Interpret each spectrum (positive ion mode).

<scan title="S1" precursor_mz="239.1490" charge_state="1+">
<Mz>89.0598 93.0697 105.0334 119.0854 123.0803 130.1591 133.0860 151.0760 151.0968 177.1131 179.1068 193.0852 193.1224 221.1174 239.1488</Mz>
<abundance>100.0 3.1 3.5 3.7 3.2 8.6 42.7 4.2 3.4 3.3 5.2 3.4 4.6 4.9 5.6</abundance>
<ion>"C4H9O2+ (*CCOCCO)" "" "" "" "" "" "C6H13O3+ (*CCOCCOCCO)" "C9H11O2+ loss of CH12O4" "" "" "" "" "" "" "precursor"</ion>
</scan>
Likely pentaethylene glycol, OCCOCCOCCOCCOCCO (C10H22O6, [M+H]+). Likely class: Organooxygen compounds. Eluted at 162 s.
Possible structures for C10H22O6 [M+H]+ (probability): pentaethylene glycol, OCCOCCOCCOCCOCCO 0.86 | none of these 0.14

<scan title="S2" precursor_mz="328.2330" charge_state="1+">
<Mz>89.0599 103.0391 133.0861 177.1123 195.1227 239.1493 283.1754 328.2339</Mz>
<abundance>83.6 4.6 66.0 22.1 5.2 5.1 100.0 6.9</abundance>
<ion>"C4H9O2+" "C4H7O3+" "C6H13O3+" "C8H17O4+" "C8H19O5+" "C10H23O6+ loss of C4H11NO" "C12H27O7+ loss of C2H7N" "precursor"</ion>
</scan>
C14H34NO7+; most likely C14H30O7 as [M+NH4]+. No structure assigned. Eluted at 165 s.
Possible structures for C14H30O7 [M+NH4]+ (probability): CCOCCOCCOCCOCCOCCOCCO 0.58 | none of these 0.42

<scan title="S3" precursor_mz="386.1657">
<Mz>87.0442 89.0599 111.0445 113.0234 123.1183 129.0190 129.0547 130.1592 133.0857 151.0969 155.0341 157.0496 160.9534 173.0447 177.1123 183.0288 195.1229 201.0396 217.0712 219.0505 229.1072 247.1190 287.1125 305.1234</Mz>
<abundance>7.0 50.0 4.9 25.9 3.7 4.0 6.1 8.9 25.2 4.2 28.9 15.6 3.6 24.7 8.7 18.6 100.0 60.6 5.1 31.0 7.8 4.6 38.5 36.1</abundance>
<ion>"C4H7O2+" "C4H9O2+" "C6H7O2+" "C5H5O3+" "" "C5H5O4+" "C6H9O3+" "C8H20N+" "C6H13O3+" "C6H15O4+" "C7H7O4+" "C7H9O4+" "" "C7H9O5+" "C8H17O4+" "C8H7O5+" "C8H19O5+" "C8H9O6+" "" "" "C11H17O5+" "" "C13H19O7+ loss of CH9NO4" "C13H21O8+ loss of CH7NO3"</ion>
</scan>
Tentative composition C14H28NO11+. Eluted at 166 s.
Possible structures for C14H24O11 [M+NH4]+ (probability): O=C(O)CCC(O)(C(=O)O)C(=O)OCCOCCOCCOCCO 0.17 | none of these 0.83

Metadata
Source given for the study: Ocean Environmental Samples
Mass spectrometer: Q Exactive
This injection: method: Q Exactive LC-MS
Title: 220420 PlumesBlooms EnvMetabOrbi
Tags: Ocean
